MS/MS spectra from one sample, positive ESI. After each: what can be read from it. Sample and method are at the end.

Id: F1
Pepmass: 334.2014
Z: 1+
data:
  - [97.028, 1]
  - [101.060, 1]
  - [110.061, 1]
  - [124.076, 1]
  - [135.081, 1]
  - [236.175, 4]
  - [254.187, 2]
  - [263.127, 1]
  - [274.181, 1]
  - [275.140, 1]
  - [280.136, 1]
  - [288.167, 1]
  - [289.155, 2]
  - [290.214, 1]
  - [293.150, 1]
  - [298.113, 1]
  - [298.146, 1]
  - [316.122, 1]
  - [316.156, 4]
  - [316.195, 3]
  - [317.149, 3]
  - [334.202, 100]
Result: Ion formula probably C19H28NO4+. It comes off at 3.8 min.

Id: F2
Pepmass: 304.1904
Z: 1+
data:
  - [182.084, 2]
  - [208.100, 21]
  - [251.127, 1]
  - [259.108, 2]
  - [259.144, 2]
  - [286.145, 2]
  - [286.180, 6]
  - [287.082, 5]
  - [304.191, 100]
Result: The ion is C18H26NO3+. This scan alone may not settle the call. It comes off at 3.8 min.

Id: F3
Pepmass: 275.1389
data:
  - [91.054, 2, "C7H7+"]
  - [95.086, 2, "C7H11+"]
  - [114.092, 10, "C6H12NO+"]
  - [143.086, 2, "C11H11+"]
  - [145.101, 2, "C11H13+"]
  - [176.071, 5, "C10H10NO2+ (loss of C5H9NO)"]
  - [181.134, 2]
  - [187.112, 5, "C13H15O+ (loss of C2H4N2O2)"]
  - [202.124, 3]
  - [212.107, 2, "C14H14NO+ (loss of CH5NO2)"]
  - [214.123, 2, "C14H16NO+ (loss of CH3NO2)"]
  - [229.099, 2]
  - [229.137, 3]
  - [230.082, 3, "C13H12NO3+ (loss of C2H7N)"]
  - [230.118, 8, "C14H16NO2+ (loss of CH3NO)"]
  - [231.113, 11, "C13H15N2O2+ (loss of C2H4O)"]
  - [243.113, 2, "C14H15N2O2+ (loss of CH4O)"]
  - [257.094, 20]
  - [257.131, 20]
  - [257.155, 3]
  - [258.112, 47, "C15H16NO3+ (loss of NH3)"]
  - [275.139, 100, "precursor"]
Result: The ion is C15H19N2O3+. This scan alone may not settle the call. It comes off at 3.9 min.

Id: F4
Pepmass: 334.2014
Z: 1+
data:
  - [93.070, 1, "C7H9+"]
  - [96.081, 2, "C6H10N+"]
  - [105.070, 1, "C8H9+"]
  - [114.055, 1, "C5H8NO2+"]
  - [123.081, 1, "C8H11O+"]
  - [133.101, 1, "C10H13+"]
  - [152.145, 1]
  - [178.086, 1, "C10H12NO2+"]
  - [199.149, 1, "C15H19+"]
  - [204.175, 2, "C14H22N+"]
  - [234.149, 3, "C14H20NO2+"]
  - [274.145, 1]
  - [289.153, 1]
  - [290.213, 1]
  - [293.150, 2]
  - [298.147, 1]
  - [316.124, 2]
  - [316.159, 3]
  - [316.191, 7, "C19H26NO3+ (loss of H2O)"]
  - [317.151, 3]
  - [317.185, 1]
  - [334.202, 100, "precursor"]
Result: Likely formula C19H27NO4 ([M+H]+, ion C19H28NO4+). It comes off at 3.9 min.
Candidates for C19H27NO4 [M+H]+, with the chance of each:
- 50% Drotebanol, COc1ccc2c(c1OC)C13CCN(C)C(C2)C1(O)CCC(O)C3
- 3% Methiosetin, CC(O)C1C(=O)C(=C(O)C2C(C)C=CC3CCCCC32)C(=O)N1C
- 47% none of these

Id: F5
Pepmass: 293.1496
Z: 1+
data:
  - [109.065, 7, "C7H9O+"]
  - [119.086, 7, "C9H11+"]
  - [124.076, 20, "C7H10NO+"]
  - [138.091, 13, "C8H12NO+"]
  - [159.117, 9, "C12H15+"]
  - [161.133, 15, "C12H17+"]
  - [187.112, 7, "C13H15O+"]
  - [192.138, 6, "C12H18NO+"]
  - [202.123, 8, "C13H16NO+ (loss of C2H5NO3)"]
  - [204.139, 7, "C13H18NO+ (loss of C2H3NO3)"]
  - [206.118, 6, "C12H16NO2+ (loss of C3H5NO2)"]
  - [215.107, 7, "C14H15O2+ (loss of CH6N2O2)"]
  - [220.133, 9, "C13H18NO2+ (loss of C2H3NO2)"]
  - [230.118, 17, "C14H16NO2+ (loss of CH5NO2)"]
  - [232.133, 21, "C14H18NO2+ (loss of CH3NO2)"]
  - [247.143, 14, "C14H19N2O2+ (loss of CH2O2)"]
  - [248.128, 30, "C14H18NO3+ (loss of CH3NO)"]
  - [257.125, 7]
  - [275.137, 44]
  - [275.172, 7]
  - [276.123, 40, "C15H18NO4+ (loss of NH3)"]
  - [293.148, 100, "precursor"]
Result: Likely formula C15H20N2O4 ([M+H]+, ion C15H21N2O4+). It comes off at 4.1 min.
Candidates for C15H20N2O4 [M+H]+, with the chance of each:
- 17% Bripiodionen, CC(C)C1OC(=C2C(=O)C(CC(N)=O)N=C2O)C=CC1C
- 9% Epiderstatin, CC1CC(C)C(O)=NC1=CC(=O)CC1CC(=O)N=C(O)C1
- 74% none of these

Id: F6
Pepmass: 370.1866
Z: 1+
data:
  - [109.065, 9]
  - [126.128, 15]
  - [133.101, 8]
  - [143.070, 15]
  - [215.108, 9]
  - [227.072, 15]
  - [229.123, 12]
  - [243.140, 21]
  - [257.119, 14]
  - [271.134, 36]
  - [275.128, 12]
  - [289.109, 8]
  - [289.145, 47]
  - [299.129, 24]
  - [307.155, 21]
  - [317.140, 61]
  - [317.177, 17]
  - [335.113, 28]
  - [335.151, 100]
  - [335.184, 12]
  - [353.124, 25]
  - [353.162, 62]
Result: Likely formula C18H24O7 ([M+NH4]+, ion C18H28NO7+). It comes off at 4.1 min.

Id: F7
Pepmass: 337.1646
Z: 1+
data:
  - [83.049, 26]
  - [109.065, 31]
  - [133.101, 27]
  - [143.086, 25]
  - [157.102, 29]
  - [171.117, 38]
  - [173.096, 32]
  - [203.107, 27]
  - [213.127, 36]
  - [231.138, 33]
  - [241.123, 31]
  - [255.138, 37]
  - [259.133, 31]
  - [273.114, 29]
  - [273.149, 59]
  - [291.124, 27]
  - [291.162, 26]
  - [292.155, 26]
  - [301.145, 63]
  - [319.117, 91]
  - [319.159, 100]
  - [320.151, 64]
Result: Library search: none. No formula scored well. Mass differences fit 2 H2O to 301.145, CH2O2 + H2O to 273.149, C6H12O6 to 157.102. By mass alone: 171.117 C13H15+, 157.102 C12H13+, 143.086 C11H11+, 133.101 C10H13+, 109.065 C7H9O+, 83.049 C5H7O+. It comes off at 4.2 min.

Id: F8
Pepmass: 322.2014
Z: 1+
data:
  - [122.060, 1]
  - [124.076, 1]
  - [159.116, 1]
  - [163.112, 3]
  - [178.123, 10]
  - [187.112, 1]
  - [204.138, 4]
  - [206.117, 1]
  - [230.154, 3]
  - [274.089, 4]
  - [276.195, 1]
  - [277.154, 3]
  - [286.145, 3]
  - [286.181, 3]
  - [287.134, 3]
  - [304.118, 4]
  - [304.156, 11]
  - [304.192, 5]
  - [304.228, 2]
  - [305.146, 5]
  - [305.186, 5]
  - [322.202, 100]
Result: Ion formula probably C18H28NO4+. It comes off at 4.2 min.

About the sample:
Source given for the study: environmental samples
Instrument: Q Exactive
Preparation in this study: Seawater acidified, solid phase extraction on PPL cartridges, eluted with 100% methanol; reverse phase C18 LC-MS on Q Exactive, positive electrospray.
Extract: solid phase extraction (PPL), methanol
Material: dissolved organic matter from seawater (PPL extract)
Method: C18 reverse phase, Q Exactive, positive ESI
Data set: Lab ETNP 2017 and 2018
